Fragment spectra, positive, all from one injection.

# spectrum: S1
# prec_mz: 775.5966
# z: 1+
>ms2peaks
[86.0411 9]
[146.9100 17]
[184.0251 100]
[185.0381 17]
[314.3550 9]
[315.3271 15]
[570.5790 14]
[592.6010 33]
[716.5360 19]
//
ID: Ion formula C42H84N2O8P+; adduct and structure open. It comes off at 30.1 min.

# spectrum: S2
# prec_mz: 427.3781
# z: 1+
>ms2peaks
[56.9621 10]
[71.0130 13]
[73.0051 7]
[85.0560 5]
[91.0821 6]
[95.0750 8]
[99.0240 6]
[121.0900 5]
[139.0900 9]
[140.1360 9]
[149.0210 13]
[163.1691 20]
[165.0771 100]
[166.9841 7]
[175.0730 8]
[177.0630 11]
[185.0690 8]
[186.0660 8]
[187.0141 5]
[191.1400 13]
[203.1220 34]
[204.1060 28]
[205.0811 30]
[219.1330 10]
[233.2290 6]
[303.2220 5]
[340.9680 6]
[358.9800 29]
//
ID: Ion formula C26H51O4+; adduct and structure open. This scan alone may not settle the call. Much of the strong signal is not assigned to this ion. It comes off at 30.1 min.

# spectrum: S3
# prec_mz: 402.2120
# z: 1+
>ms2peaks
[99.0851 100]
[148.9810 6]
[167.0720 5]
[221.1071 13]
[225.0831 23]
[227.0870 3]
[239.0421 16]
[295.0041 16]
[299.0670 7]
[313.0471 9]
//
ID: Likely siloxane background ion. This scan alone may not settle the call. Confidence 0.93. It comes off at 30.1 min.

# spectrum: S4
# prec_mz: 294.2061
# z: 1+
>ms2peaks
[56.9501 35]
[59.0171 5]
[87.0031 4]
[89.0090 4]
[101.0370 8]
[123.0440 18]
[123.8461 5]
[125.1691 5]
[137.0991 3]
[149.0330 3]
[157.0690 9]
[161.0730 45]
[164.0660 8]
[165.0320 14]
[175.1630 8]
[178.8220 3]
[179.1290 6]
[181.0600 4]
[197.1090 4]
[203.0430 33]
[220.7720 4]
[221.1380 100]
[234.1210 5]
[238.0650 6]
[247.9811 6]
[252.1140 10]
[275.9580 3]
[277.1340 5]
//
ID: Ion formula probably C17H28NO3+. Much of the strong signal is not assigned to this ion. It comes off at 30.1 min.

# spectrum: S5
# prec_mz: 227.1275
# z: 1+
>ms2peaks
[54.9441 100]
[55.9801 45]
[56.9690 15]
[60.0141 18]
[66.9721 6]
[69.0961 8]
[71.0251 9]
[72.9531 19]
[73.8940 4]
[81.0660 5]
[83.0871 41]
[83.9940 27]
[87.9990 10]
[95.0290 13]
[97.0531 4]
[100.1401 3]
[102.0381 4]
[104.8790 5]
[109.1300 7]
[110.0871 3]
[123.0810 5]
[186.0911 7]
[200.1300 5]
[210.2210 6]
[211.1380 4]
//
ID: Ion formula C12H19O4+; adduct and structure open. This scan alone may not settle the call. Much of the strong signal is not assigned to this ion. It comes off at 30.1 min.

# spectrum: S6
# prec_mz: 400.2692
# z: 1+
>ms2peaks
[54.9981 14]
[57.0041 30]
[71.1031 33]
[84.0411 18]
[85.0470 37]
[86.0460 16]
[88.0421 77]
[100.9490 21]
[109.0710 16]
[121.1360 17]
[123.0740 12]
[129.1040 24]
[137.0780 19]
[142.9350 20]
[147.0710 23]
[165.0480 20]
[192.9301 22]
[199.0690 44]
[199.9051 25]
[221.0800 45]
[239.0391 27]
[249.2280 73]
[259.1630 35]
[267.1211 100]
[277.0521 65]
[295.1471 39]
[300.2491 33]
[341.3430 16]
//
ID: Ion formula probably C21H38NO6+. This scan alone may not settle the call. Much of the strong signal is not assigned to this ion. It comes off at 30.1 min.

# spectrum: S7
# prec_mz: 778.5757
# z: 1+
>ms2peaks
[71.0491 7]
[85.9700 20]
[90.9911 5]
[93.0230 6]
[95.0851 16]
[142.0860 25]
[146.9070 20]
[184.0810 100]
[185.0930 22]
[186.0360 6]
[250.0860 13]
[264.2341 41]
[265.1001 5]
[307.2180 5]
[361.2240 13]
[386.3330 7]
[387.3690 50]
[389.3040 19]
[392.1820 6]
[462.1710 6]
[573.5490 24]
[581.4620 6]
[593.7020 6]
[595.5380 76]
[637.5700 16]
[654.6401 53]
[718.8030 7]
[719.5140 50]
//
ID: Ion formula probably C45H81NO7P+. This scan alone may not settle the call. It comes off at 30.1 min.

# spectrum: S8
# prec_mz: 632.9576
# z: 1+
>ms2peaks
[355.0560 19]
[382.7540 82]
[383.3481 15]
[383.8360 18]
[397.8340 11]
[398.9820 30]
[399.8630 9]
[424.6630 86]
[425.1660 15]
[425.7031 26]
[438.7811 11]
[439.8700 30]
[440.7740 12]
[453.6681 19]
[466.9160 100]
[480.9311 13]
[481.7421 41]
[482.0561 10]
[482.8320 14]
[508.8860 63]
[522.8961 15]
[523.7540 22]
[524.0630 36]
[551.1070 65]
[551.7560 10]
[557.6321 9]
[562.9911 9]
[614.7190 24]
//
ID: Likely inorganic or metal-containing ion. Confidence 0.65. It comes off at 30.1 min.

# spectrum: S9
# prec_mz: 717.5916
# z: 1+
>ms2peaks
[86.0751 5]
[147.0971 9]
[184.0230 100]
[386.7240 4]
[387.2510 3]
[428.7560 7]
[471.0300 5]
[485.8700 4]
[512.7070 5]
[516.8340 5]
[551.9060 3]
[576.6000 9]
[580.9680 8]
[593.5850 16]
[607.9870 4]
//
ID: Ion formula probably C40H82N2O6P+. It comes off at 30.1 min.

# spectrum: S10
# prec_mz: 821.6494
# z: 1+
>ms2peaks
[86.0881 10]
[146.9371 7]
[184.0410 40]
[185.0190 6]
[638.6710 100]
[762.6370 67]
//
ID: C46H91N2NaO6P+; most likely C46H91N2O6P as [M+Na]+. No structure assigned. This scan alone may not settle the call. Confidence 0.73. It comes off at 30.1 min.

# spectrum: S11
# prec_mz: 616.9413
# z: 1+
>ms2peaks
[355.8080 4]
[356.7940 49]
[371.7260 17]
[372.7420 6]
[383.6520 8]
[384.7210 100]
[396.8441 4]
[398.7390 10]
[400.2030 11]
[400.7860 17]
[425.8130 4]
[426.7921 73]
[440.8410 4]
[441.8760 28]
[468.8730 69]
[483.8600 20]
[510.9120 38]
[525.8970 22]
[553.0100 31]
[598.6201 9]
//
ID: Likely inorganic or metal-containing ion. Confidence 0.65. It comes off at 30.1 min.

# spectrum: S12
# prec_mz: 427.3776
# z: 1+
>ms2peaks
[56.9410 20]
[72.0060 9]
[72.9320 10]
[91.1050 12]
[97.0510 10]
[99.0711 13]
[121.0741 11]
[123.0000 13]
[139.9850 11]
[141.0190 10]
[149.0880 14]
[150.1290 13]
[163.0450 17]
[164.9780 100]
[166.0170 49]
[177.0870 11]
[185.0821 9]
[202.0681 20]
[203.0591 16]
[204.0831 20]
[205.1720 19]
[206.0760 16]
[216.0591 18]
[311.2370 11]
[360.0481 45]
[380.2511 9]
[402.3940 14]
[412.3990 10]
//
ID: Ion formula probably C26H51O4+. This scan alone may not settle the call. Much of the strong signal is not assigned to this ion. It comes off at 30.1 min.

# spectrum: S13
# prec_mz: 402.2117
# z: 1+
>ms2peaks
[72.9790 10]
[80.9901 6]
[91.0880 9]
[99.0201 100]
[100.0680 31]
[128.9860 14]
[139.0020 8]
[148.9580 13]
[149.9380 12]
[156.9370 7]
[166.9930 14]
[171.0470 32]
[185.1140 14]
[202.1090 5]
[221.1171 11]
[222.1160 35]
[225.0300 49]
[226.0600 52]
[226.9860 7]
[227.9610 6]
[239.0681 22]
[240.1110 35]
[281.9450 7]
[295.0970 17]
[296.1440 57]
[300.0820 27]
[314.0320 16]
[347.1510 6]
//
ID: Likely siloxane background ion. This scan alone may not settle the call. Confidence 0.93. It comes off at 30.1 min.

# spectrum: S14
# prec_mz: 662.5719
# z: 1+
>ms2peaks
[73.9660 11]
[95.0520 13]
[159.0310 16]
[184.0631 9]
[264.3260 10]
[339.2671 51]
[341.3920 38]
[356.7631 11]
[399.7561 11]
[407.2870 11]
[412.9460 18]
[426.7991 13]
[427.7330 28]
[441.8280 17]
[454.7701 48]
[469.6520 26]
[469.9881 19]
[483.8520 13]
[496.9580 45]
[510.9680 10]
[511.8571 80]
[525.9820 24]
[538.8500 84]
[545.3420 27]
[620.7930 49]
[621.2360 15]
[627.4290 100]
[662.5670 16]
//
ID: Ion formula probably C41H76NO5+. Much of the strong signal is not assigned to this ion. It comes off at 30.1 min.

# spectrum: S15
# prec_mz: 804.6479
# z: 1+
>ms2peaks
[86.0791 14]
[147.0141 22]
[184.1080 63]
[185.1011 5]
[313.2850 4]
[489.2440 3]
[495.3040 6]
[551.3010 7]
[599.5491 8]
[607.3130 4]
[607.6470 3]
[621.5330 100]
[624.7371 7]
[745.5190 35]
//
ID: Ion formula probably C45H91NO8P+. Confidence 0.54. It comes off at 30.1 min.
Peak assignments: 599.5491 C37H76O3P+; 621.5330 C38H71NO5+•

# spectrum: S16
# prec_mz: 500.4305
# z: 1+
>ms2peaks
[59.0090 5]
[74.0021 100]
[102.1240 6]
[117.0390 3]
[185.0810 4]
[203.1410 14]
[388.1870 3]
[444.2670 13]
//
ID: Formula candidates: C29H58NO5+ (score 0.23, explains 30%). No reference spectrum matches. It comes off at 30.1 min.

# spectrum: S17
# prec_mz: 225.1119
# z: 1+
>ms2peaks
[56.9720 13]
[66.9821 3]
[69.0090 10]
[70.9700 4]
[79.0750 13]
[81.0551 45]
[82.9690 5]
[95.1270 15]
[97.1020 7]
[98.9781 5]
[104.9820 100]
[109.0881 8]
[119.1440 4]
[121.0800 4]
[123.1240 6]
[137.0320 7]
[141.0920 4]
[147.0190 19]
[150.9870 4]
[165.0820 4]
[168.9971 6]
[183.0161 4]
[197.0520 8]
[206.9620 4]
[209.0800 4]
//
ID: Ion formula C12H17O4+; adduct and structure open. This scan alone may not settle the call. It comes off at 30.2 min.

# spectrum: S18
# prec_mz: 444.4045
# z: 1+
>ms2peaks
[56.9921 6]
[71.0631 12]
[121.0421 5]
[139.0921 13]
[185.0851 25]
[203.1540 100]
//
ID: Ion formula probably C26H54NO4+. This scan alone may not settle the call. Much of the strong signal is not assigned to this ion. It comes off at 30.2 min.

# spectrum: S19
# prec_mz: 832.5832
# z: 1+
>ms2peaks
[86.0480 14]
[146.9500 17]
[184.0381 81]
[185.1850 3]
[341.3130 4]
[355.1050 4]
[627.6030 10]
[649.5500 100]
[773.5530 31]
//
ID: C46H84NNaO8P+; most likely C46H84NO8P as [M+Na]+. No structure assigned. This scan alone may not settle the call. Confidence 0.90. It comes off at 30.2 min.
Peak assignments: 184.0381 C11H6NO2+; 627.6030 C41H80NaO2+

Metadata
Species: Homo sapiens
MS platform: Orbitrap Eclipse
Material: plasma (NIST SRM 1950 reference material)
Method: MS/MS in quadrupole linear ion trap
Study: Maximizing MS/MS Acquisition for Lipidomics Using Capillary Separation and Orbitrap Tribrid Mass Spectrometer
Keywords: lipidomics, nanoLC, tribrid instrument
MassIVE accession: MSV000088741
